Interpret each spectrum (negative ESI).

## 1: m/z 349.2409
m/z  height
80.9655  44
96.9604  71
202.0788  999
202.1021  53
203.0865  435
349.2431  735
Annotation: Formula candidates: C22H29N4-, score 0.18. tR 9.6 min. CE 30.

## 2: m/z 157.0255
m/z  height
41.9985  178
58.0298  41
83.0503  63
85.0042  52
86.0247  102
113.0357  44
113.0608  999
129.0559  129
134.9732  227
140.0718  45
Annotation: Small ions: 86.0247 C3H4NO2-. The spectrum may be mixed. tR 9.6 min. CE 30.

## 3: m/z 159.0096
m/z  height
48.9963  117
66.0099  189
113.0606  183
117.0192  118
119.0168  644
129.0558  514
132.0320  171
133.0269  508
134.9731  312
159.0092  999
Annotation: Unassigned. The spectrum may be mixed. tR 9.6 min. CE 30.

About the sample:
Instrument: Thermo Orbitrap Exploris 120
Run type: pooled QC
Sample: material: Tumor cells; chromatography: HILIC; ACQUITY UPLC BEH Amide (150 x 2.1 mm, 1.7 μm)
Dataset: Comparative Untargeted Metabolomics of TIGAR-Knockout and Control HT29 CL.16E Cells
